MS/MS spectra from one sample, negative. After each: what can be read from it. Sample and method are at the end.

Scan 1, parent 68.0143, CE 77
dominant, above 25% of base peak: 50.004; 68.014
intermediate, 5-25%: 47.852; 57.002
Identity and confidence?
Tentative composition C3H2NO-. (p = 0.69). tR 13.6 min.
Fragment ions: m/z 68.014 C3H2NO- (precursor); m/z 50.004 C3N-

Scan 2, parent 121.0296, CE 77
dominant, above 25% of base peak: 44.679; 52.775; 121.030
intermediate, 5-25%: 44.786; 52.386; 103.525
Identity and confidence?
Tentative composition C7H5O2-. A better scan would help confirm this. tR 15.0 min.

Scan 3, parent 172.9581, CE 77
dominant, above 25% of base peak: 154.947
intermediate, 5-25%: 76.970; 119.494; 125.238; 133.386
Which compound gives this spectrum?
Tentative composition C2H5O5S2-. A better scan would help confirm this. (p = 0.87). tR 13.0 min.
Fragment ions: m/z 154.947 C2H3O4S2-; m/z 76.970 CHO2S-

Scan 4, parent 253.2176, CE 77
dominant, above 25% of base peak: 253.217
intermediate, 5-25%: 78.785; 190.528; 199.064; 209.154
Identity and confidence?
Composition C16H29O2-; not identified further. A better scan would help confirm this. tR 12.8 min.

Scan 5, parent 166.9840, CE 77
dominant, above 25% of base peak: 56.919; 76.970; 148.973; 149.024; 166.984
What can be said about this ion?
Tentative composition C4H7O3S2-. (p = 0.85). tR 12.4 min.
Possible structures for C4H8O3S2 [M-H]- (probability): 2,3-bis(sulfanyl)oxolane-2,4-diol, OC1COC(O)(S)C1S, p=5%; CSS(=O)(=O)C=CCO (in silico), p=5%; other, p=90%
Fragment ions: m/z 166.984 C4H7O3S2- (precursor); m/z 148.973 C4H5O2S2-; m/z 76.970 CHO2S-

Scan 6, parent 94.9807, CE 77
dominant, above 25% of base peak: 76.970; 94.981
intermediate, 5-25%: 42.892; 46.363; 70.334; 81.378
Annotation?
Likely Methanesulfonic acid, CS(=O)(=O)O (CH4O3S, [M-H]-). A better scan would help confirm this. (p = 0.74). tR 13.1 min.
Possible structures for CH4O3S [M-H]- (probability): Methanesulfonic acid, CS(=O)(=O)O, p=74%; O=[SH](O)=CO, p=3%; other, p=23%
Fragment ions: m/z 94.981 CH3O3S- (precursor); m/z 76.970 CHO2S-

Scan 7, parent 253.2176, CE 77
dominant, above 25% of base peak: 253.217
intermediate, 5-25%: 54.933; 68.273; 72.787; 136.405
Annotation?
Composition C16H29O2-; not identified further. A better scan would help confirm this. tR 15.3 min.

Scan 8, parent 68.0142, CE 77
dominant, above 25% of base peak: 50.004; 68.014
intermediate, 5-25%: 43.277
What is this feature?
Likely formula C3H3NO ([M-H]-, ion C3H2NO-). A better scan would help confirm this. (p = 0.85). tR 13.0 min.
Fragment ions: m/z 68.014 C3H2NO- (precursor); m/z 50.004 C3N-

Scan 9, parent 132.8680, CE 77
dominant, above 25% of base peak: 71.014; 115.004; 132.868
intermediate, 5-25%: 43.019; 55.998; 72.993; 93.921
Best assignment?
No annotation. The spectrum may be mixed. tR 14.6 min.

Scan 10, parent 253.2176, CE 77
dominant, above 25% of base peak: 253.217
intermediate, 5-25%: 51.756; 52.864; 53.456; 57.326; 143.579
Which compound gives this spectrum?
Composition C16H29O2-; not identified further. A better scan would help confirm this. tR 14.1 min.

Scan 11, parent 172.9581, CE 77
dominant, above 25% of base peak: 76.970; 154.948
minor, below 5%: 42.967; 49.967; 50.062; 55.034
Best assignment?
Tentative composition C2H5O5S2-. A better scan would help confirm this. (p = 0.86). tR 15.2 min.
Fragment ions: m/z 154.948 C2H3O4S2-; m/z 76.970 CHO2S-

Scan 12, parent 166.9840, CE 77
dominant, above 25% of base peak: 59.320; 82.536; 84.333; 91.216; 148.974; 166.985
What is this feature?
Tentative composition C4H7O3S2-. A better scan would help confirm this. tR 13.1 min.

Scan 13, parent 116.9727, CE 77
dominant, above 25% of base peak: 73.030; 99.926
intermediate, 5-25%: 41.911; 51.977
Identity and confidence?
Likely inorganic or metal-containing ion. (p = 0.65) The spectrum may be mixed. tR 14.5 min.

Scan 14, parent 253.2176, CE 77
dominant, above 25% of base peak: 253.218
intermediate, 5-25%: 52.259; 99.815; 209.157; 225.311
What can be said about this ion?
Composition C16H29O2-; not identified further. A better scan would help confirm this. tR 14.4 min.

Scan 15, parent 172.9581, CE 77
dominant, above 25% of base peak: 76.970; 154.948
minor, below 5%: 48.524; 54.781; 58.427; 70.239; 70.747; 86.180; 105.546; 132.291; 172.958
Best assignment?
Tentative composition C2H5O5S2-. This ion alone may not settle the call. (p = 0.83). tR 16.0 min.
Fragment ions: m/z 172.958 C2H5O5S2- (precursor); m/z 154.948 C2H3O4S2-; m/z 76.970 CHO2S-

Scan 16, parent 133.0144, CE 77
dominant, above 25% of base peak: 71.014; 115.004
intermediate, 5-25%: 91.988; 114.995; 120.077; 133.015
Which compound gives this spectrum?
Tentative composition C4H5O5-. (p = 0.89) The spectrum may be mixed. tR 12.9 min.
Fragment ions: m/z 133.015 C4H5O5- (precursor); m/z 115.004 C4H3O4-; m/z 71.014 C3H3O2-

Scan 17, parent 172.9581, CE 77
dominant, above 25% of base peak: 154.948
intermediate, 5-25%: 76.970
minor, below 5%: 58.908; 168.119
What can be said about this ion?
Tentative composition C2H5O5S2-. A better scan would help confirm this. (p = 0.89). tR 13.6 min.
Fragment ions: m/z 154.948 C2H3O4S2-; m/z 76.970 CHO2S-

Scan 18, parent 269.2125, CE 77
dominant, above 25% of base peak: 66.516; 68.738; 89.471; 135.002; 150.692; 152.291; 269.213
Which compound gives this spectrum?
Composition C16H29O3-; not identified further. Possibly formed in the source. Some main peaks are unassigned, so the spectrum may be mixed. tR 12.8 min.

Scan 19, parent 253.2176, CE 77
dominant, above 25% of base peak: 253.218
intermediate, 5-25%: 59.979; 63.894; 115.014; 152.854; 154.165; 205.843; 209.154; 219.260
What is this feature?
Composition C16H29O2-; not identified further. A better scan would help confirm this. tR 12.3 min.

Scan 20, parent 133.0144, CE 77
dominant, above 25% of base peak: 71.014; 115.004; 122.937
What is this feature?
Tentative composition C4H5O5-. (p = 0.89) The spectrum may be mixed. tR 12.5 min.
Fragment ions: m/z 115.004 C4H3O4-; m/z 71.014 C3H3O2-

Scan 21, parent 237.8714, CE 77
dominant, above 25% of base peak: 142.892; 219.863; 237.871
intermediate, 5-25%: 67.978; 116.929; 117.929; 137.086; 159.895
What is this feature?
Likely inorganic or metal-containing ion. (p = 0.80). tR 15.5 min.

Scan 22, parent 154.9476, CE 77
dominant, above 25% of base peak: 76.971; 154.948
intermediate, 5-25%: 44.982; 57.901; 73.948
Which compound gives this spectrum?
Tentative composition C2H3O4S2-. The spectrum may be mixed. tR 12.9 min.

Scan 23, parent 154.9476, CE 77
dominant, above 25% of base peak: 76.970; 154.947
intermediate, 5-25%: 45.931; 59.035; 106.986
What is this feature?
Tentative composition C2H3O4S2-. The spectrum may be mixed. tR 13.8 min.

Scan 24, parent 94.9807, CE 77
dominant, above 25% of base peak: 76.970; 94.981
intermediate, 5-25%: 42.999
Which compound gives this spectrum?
Composition CH3O3S-; not identified further. This ion alone may not settle the call. (p = 0.93). tR 14.1 min.
Fragment ions: m/z 94.981 CH3O3S- (precursor); m/z 76.970 CHO2S-

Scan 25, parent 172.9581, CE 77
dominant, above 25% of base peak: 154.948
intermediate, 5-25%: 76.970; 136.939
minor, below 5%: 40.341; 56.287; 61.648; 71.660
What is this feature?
Composition C2H5O5S2-; not identified further. A better scan would help confirm this. (p = 0.92). tR 14.3 min.
Fragment ions: m/z 154.948 C2H3O4S2-; m/z 76.970 CHO2S-

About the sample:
Mass spectrometer: Thermo Orbitrap Exploris 240
This injection: run type: blank; material: Bacterial cells
Dataset: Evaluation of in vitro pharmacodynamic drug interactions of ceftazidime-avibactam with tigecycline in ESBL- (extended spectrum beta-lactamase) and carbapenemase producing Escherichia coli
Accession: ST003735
